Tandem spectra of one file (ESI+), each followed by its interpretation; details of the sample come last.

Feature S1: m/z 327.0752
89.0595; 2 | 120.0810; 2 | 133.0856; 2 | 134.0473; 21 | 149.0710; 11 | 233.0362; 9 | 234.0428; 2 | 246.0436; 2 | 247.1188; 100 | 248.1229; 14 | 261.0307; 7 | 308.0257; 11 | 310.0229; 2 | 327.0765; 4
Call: Ion formula probably C12H15N4O5S+. Observed at 1.5 min.
Annotated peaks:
- 134.0473 C7H6N2O+•
- 149.0710 C8H9N2O+
- 247.1188 C12H15N4O2+
- 261.0307 C7H9N4O5S+
- 327.0765 C12H15N4O5S+ (precursor)

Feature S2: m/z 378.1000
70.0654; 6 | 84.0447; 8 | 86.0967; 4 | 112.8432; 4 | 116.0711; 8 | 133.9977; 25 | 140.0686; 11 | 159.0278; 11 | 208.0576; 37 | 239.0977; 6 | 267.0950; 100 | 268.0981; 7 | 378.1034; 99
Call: Fragments with one fitting formula: 116.0711 C5H10NO2+, 84.0447 C4H6NO+, 70.0654 C4H8N+. Observed at 0.4 min.

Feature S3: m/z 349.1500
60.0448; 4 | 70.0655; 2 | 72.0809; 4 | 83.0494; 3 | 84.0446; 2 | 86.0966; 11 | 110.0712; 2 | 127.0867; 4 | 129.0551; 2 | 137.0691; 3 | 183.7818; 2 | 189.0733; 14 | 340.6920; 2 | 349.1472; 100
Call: Fragments with one fitting formula: 129.0551 C6H9O3+, 86.0966 C5H12N+, 84.0446 C4H6NO+, 72.0809 C4H10N+, 70.0655 C4H8N+, 60.0448 C2H6NO+. Candidate ion formulas, none certain: C16H21N4O5+ 0.27. Observed at 0.4 min.

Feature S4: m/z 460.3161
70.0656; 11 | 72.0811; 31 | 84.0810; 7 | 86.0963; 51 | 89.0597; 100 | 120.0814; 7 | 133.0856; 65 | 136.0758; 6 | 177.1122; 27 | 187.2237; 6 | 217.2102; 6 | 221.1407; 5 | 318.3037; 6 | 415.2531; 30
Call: Fragments with one fitting formula: 120.0814 C8H10N+, 89.0597 C4H9O2+, 86.0963 C5H12N+, 84.0810 C5H10N+, 72.0811 C4H10N+, 70.0656 C4H8N+. Candidate ion formulas, none certain: C22H48NNaO5P+ 0.09. Observed at 2.1 min.

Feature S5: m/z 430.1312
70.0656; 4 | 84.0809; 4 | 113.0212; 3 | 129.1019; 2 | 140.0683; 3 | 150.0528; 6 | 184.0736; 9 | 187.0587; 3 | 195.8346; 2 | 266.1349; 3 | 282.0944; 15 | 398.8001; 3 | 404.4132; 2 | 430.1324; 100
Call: Fragments with one fitting formula: 84.0809 C5H10N+, 70.0656 C4H8N+. Observed at 0.4 min.

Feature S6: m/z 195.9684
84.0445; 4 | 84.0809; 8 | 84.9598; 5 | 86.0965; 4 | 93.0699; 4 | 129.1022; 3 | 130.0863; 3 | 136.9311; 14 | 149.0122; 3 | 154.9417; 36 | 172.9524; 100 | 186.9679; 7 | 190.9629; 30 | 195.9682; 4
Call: Reads as inorganic or metal-containing ion. Observed at 0.3 min.

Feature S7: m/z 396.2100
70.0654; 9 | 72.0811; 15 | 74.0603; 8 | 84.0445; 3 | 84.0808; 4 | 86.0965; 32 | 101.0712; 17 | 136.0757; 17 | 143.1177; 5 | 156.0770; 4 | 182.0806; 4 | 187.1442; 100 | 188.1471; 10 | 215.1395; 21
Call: C19H30N3O6+; most likely C19H29N3O6 as [M+H]+. No structure assigned. Class: Polypeptides. Observed at 1.8 min.
Ranked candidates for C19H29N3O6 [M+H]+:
- Thr-Leu-Tyr, CC(C)CC(NC(=O)C(N)C(C)O)C(=O)NC(Cc1ccc(O)cc1)C(=O)O (0.27)
- Thr-Ile-Tyr, CCC(C)C(NC(=O)C(N)C(C)O)C(=O)NC(Cc1ccc(O)cc1)C(=O)O (0.11)
- none of these (0.62)
Annotated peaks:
- 70.0654 C4H8N+
- 72.0811 C4H10N+
- 74.0603 C3H8NO+
- 84.0808 C5H10N+
- 86.0965 C5H12N+
- 101.0712 C4H9N2O+
- 136.0757 C8H10NO+
- 143.1177 C7H15N2O+
- 187.1442 C9H19N2O2+
- 215.1395 C10H19N2O3+

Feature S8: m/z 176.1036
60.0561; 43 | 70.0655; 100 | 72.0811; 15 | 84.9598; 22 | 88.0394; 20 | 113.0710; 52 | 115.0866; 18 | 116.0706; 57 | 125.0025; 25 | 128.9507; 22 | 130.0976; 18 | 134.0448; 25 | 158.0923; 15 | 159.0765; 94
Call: [M+H]+ of C6H13N3O3, probably Citrulline, NC(=O)NCCCC(N)C(=O)O. Observed at 0.3 min.
Ranked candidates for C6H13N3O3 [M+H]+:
- Citrulline, NC(=O)NCCCC(N)C(=O)O (0.87)
- none of these (0.13)
Annotated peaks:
- 70.0655 C4H8N+
- 72.0811 C4H10N+
- 88.0394 C3H6NO2+
- 113.0710 C5H9N2O+
- 115.0866 C5H11N2O+
- 116.0706 C5H10NO2+
- 130.0976 C5H12N3O+
- 158.0923 C6H12N3O2+
- 159.0765 C6H11N2O3+

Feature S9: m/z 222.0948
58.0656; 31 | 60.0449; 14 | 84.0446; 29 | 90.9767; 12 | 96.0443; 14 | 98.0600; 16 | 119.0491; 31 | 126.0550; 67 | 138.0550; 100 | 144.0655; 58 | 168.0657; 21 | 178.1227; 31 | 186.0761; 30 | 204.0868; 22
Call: Fragments with one fitting formula: 84.0446 C4H6NO+, 60.0449 C2H6NO+, 58.0656 C3H8N+. Observed at 0.3 min.

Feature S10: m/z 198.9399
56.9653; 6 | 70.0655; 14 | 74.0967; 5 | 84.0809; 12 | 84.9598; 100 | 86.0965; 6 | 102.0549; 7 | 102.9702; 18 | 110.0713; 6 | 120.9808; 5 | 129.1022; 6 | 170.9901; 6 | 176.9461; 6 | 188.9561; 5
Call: No confident match or formula. Observed at 0.3 min.

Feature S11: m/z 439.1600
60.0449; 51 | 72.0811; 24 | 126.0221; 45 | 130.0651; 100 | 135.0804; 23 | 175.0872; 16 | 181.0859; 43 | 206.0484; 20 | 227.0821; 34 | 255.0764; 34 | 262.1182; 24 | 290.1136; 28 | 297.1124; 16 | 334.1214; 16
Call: Fragments with one fitting formula: 130.0651 C9H8N+, 72.0811 C4H10N+, 60.0449 C2H6NO+. Observed at 2.1 min.

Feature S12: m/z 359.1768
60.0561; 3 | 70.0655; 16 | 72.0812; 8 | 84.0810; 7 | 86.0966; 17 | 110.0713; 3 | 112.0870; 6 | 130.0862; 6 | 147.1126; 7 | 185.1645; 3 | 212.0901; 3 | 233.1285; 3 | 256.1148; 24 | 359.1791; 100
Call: Fragments with one fitting formula: 147.1126 C6H15N2O2+, 86.0966 C5H12N+, 84.0810 C5H10N+, 72.0812 C4H10N+, 70.0655 C4H8N+. Observed at 0.4 min.

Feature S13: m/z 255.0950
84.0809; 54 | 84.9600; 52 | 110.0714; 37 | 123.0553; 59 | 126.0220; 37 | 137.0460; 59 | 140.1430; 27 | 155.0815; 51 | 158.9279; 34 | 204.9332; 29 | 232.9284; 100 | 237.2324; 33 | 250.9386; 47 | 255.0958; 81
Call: The ion is C9H16N2NaO5+. Another ion of the same compound would help confirm this. Observed at 0.3 min.

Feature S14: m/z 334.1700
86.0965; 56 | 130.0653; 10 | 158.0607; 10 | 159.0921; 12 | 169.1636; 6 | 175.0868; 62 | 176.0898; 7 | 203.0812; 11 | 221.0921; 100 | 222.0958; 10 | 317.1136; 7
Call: Fragments with one fitting formula: 130.0653 C9H8N+, 86.0965 C5H12N+. Observed at 1.0 min.

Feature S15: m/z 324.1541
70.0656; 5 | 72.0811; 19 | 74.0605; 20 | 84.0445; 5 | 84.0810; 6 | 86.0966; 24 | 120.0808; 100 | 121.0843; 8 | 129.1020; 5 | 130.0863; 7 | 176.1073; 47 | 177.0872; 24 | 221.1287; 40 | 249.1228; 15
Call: Tentatively Phe-Thr-Gly, CC(O)C(NC(=O)C(N)Cc1ccccc1)C(=O)NCC(=O)O or a related isomer (C15H21N3O5, [M+H]+). Observed at 0.5 min.
Ranked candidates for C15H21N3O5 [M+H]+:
- Phe-Thr-Gly, CC(O)C(NC(=O)C(N)Cc1ccccc1)C(=O)NCC(=O)O (0.53)
- none of these (0.47)
Annotated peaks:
- 70.0656 C4H8N+
- 72.0811 C4H10N+
- 74.0605 C3H8NO+
- 84.0445 C4H6NO+
- 84.0810 C5H10N+
- 86.0966 C5H12N+
- 120.0808 C8H10N+
- 129.1020 C6H13N2O+
- 130.0863 C6H12NO2+
- 176.1073 C11H14NO+
- 177.0872 C6H13N2O4+
- 221.1287 C12H17N2O2+
- 249.1228 C13H17N2O3+

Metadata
Species: Mus musculus
Instrument: Q Exactive
Preparation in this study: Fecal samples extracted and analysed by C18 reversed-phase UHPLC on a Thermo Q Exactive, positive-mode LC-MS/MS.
Strain: C57BL/6N
Time: before sleep disruption
Treatment: control (no sleep disruption)
Method: C18 RP UHPLC, Q Exactive, positive mode
Material: feces
Medium: high-fat diet
Latitude and longitude as deposited: 42.06 N, 87.67 W
Project: ONR MouseStudy
